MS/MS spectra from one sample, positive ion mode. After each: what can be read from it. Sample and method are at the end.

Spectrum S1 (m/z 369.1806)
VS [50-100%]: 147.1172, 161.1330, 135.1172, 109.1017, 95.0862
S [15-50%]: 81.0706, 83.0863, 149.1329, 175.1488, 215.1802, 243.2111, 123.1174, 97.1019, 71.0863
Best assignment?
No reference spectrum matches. Ranked ion formulas (unconfirmed): C21H25N2O4+, score 0.74. The first would be C21H24N2O4 as [M+H]+. Low-mass fragments fit 161.1330 C12H17+, 149.1329 C11H17+, 147.1172 C11H15+, 135.1172 C10H15+, 109.1017 C8H13+, 95.0862 C7H11+, 83.0863 C6H11+, 81.0706 C6H9+. RT = 12.7 min

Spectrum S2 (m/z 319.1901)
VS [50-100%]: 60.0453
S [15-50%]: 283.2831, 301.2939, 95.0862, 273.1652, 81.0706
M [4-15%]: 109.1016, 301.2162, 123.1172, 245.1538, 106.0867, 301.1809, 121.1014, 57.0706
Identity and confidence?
Tentative composition C19H27O4+. The call may need more than this one scan. RT = 12.7 min

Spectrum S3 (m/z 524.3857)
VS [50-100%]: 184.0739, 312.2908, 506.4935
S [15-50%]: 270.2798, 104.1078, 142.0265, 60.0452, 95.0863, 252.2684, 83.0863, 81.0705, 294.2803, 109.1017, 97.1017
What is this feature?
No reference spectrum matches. Formula: undetermined. Low-mass fragments fit 109.1017 C8H13+, 104.1078 C5H14NO+, 97.1017 C7H13+, 95.0863 C7H11+, 83.0863 C6H11+, 81.0705 C6H9+. RT = 12.7 min

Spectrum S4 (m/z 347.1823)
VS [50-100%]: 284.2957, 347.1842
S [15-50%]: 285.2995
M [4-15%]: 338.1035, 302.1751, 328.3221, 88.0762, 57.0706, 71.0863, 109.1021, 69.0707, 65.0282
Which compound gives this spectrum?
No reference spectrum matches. Formula: undetermined. Low-mass fragments fit 88.0762 C4H10NO+, 71.0863 C5H11+, 57.0706 C4H9+. RT = 12.7 min

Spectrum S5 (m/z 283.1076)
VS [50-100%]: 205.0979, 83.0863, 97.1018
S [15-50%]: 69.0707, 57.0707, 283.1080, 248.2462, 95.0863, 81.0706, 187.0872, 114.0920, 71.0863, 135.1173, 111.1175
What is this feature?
Tentative composition C16H15N2O3+. The call may need more than this one scan. RT = 12.7 min

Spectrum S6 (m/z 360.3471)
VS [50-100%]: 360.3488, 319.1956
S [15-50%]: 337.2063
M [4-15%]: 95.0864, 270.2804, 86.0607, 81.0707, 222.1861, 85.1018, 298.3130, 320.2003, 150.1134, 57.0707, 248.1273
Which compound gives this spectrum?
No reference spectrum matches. Formula: undetermined. Low-mass fragments fit 150.1134 C6H16NO3+, 95.0864 C7H11+, 86.0607 C4H8NO+, 85.1018 C6H13+, 81.0707 C6H9+. RT = 12.7 min

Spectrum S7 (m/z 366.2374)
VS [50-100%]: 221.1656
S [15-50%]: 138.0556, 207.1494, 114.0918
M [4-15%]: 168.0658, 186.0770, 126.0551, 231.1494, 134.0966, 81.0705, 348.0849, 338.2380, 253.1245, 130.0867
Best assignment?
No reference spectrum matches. Formula: undetermined. Low-mass fragments fit 168.0658 C8H10NO3+, 138.0556 C7H8NO2+, 134.0966 C9H12N+, 130.0867 C6H12NO2+, 126.0551 C6H8NO2+, 114.0918 C6H12NO+, 81.0705 C6H9+. RT = 12.7 min

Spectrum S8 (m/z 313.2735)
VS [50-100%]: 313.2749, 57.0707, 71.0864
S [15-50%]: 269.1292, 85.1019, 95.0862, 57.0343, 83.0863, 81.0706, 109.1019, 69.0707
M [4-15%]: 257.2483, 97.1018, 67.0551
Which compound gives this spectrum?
Likely the lipid MG 16:0 (C19H38O4, [M+H-H2O]+). RT = 12.7 min

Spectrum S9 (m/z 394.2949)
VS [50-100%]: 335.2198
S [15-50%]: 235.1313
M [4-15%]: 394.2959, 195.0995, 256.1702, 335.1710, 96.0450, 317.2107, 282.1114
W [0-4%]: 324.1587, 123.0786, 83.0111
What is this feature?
Tentative composition C23H40NO4+. This ion alone may not settle the call. RT = 12.7 min

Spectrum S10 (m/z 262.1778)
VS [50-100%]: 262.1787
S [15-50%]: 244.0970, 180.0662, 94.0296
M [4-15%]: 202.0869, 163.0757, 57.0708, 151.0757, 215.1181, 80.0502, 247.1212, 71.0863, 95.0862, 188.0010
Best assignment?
Ion formula C14H25NNaO2+; adduct and structure open. This ion alone may not settle the call. RT = 12.7 min

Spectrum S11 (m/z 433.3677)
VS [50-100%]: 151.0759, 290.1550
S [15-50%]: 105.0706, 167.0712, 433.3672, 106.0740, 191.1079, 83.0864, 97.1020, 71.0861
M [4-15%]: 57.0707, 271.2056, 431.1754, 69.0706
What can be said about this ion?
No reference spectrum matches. Formula: undetermined. Low-mass fragments fit 167.0712 C9H11O3+, 105.0706 C8H9+, 97.1020 C7H13+, 83.0864 C6H11+, 71.0861 C5H11+, 69.0706 C5H9+. RT = 12.7 min

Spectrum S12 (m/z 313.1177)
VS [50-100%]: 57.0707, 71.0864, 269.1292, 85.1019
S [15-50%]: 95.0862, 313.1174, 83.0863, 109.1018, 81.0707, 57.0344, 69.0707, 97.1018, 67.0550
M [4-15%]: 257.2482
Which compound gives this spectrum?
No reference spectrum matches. Formula: undetermined. Precursor loses CO2 to 269.1292. Low-mass fragments fit 109.1018 C8H13+, 97.1018 C7H13+, 95.0862 C7H11+, 85.1019 C6H13+, 83.0863 C6H11+, 81.0707 C6H9+, 69.0707 C5H9+, 67.0550 C5H7+. RT = 12.7 min

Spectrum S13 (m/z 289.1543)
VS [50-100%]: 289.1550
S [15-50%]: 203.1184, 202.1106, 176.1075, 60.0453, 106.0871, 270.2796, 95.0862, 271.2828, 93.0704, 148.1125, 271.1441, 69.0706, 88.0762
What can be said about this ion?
Tentative composition C16H21N2O3+. The call may need more than this one scan. RT = 12.7 min

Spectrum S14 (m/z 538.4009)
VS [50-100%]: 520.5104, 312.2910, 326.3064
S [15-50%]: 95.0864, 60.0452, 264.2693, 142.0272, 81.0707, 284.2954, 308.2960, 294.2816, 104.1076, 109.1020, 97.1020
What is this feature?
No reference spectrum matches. Formula: undetermined. Low-mass fragments fit 109.1020 C8H13+, 104.1076 C5H14NO+, 97.1020 C7H13+, 95.0864 C7H11+, 81.0707 C6H9+. RT = 12.7 min

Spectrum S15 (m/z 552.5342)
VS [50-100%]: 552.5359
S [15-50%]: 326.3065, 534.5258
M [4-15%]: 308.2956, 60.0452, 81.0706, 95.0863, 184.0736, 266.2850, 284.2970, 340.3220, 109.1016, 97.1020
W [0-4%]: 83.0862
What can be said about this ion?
A weak lead: Cer 35:0;O3, C35H71NO4, [M+H-H2O]+. RT = 12.7 min

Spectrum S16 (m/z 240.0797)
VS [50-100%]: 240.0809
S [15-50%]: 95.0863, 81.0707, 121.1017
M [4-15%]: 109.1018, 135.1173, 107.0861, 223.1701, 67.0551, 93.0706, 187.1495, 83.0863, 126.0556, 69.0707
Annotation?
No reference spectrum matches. Ranked ion formulas (unconfirmed): C10H14N3O2S+, score 0.52. The first would be C10H13N3O2S as [M+H]+. Low-mass fragments fit 121.1017 C9H13+, 109.1018 C8H13+, 107.0861 C8H11+, 95.0863 C7H11+, 93.0706 C7H9+, 83.0863 C6H11+, 81.0707 C6H9+. RT = 12.7 min

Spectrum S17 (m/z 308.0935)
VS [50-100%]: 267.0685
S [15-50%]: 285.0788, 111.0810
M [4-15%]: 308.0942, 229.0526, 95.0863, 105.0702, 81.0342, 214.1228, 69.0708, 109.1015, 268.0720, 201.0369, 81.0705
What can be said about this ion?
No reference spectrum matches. Formula: undetermined. Low-mass fragments fit 111.0810 C7H11O+, 105.0702 C8H9+, 95.0863 C7H11+, 81.0342 C5H5O+. RT = 12.7 min

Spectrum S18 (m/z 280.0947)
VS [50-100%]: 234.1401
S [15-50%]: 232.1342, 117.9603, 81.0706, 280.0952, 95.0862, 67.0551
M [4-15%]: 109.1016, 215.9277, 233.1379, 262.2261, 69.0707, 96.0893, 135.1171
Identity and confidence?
Tentative composition C15H15NNaO3+. This ion alone may not settle the call. Some main peaks are unassigned, so the spectrum may be mixed. RT = 12.7 min

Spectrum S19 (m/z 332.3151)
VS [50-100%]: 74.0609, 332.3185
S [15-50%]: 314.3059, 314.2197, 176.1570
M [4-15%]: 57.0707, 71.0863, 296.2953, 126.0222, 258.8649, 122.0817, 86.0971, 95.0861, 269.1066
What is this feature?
Tentative composition C19H42NO3+. RT = 12.8 min

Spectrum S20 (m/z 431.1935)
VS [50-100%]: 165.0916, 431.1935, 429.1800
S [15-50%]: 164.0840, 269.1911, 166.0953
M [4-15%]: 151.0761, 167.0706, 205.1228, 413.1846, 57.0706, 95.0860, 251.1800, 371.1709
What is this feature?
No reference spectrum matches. Ranked ion formulas (unconfirmed): C24H28N2NaO4+, score 0.16; C21H27N4O6+, score 0.09. Precursor loses H2O to 413.1846. Low-mass fragments fit 151.0761 C9H11O2+, 95.0860 C7H11+, 57.0706 C4H9+. RT = 12.8 min

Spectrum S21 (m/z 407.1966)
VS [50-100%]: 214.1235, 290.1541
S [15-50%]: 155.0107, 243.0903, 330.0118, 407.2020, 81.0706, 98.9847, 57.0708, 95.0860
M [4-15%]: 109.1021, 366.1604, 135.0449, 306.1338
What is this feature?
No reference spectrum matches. Formula: undetermined. Low-mass fragments fit 109.1021 C8H13+, 95.0860 C7H11+, 81.0706 C6H9+. RT = 12.8 min

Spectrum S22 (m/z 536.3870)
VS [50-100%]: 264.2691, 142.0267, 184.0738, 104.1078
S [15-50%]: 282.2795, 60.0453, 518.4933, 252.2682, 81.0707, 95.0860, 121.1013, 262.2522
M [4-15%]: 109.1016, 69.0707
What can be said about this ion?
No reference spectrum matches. Formula: undetermined. Low-mass fragments fit 121.1013 C9H13+, 109.1016 C8H13+, 104.1078 C5H14NO+, 95.0860 C7H11+, 81.0707 C6H9+, 69.0707 C5H9+. RT = 12.8 min

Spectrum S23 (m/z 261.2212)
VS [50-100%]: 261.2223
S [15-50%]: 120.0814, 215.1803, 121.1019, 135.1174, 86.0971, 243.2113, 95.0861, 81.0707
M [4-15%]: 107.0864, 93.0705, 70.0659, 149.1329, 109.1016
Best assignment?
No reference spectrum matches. Formula: undetermined. Precursor loses H2O to 243.2113, C2H6O to 215.1803. Low-mass fragments fit 149.1329 C11H17+, 135.1174 C10H15+, 121.1019 C9H13+, 109.1016 C8H13+, 107.0864 C8H11+, 95.0861 C7H11+, 93.0705 C7H9+, 81.0707 C6H9+. RT = 12.8 min

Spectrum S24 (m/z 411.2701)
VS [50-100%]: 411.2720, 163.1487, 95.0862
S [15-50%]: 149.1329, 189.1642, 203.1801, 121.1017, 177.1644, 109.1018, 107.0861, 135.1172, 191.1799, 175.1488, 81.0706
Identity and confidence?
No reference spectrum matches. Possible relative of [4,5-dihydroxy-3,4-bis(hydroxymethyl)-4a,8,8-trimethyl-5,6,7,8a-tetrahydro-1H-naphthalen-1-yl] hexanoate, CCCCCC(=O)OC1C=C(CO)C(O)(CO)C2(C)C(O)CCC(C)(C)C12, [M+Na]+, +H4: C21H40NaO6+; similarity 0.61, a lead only. Ranked ion formulas (unconfirmed): C18H39N2O8+, score 0.17. Low-mass fragments fit 163.1487 C12H19+, 149.1329 C11H17+, 135.1172 C10H15+, 121.1017 C9H13+, 109.1018 C8H13+, 107.0861 C8H11+, 95.0862 C7H11+, 81.0706 C6H9+. RT = 12.8 min

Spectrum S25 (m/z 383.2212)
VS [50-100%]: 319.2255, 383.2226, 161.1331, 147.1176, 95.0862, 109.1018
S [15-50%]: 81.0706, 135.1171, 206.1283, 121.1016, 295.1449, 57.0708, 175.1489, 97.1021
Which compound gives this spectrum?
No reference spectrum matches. Formula: undetermined. Low-mass fragments fit 161.1331 C12H17+, 147.1176 C11H15+, 135.1171 C10H15+, 121.1016 C9H13+, 109.1018 C8H13+, 97.1021 C7H13+, 95.0862 C7H11+, 81.0706 C6H9+. RT = 12.8 min

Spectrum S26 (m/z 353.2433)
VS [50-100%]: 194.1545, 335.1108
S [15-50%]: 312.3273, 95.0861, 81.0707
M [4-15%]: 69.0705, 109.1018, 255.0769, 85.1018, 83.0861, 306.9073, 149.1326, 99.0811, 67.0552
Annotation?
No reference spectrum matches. Formula: undetermined. Low-mass fragments fit 149.1326 C11H17+, 109.1018 C8H13+, 99.0811 C6H11O+, 95.0861 C7H11+, 85.1018 C6H13+, 83.0861 C6H11+, 81.0707 C6H9+, 69.0705 C5H9+. RT = 12.8 min

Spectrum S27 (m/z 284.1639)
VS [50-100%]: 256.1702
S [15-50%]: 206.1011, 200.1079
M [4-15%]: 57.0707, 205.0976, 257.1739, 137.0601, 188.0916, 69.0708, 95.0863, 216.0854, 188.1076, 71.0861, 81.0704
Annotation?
Tentative composition C18H22NO2+. RT = 12.8 min

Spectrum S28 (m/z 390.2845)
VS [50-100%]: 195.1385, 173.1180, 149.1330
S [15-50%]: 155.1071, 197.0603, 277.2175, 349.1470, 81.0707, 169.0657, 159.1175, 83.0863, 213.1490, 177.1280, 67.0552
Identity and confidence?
C20H40NO6+; most likely C20H36O6 as [M+NH4]+. No structure assigned. RT = 12.8 min

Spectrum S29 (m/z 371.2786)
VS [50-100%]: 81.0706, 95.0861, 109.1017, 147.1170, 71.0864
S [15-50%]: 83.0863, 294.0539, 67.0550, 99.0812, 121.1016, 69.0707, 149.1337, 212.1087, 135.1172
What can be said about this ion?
Ion formula C21H39O5+; adduct and structure open. RT = 12.8 min

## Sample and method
Source given for the study: cereal vinegar sediment (food)
Instrument: Q Exactive HF-X
Material: cereal vinegar sediment
Method: positive mode, HSS T3, Q Exactive HF-X
Extract: 80% methanol
Study: LC-MS raw data for cereal vinegar sediments
Keywords: cereal vinegar sediment, LC-MS
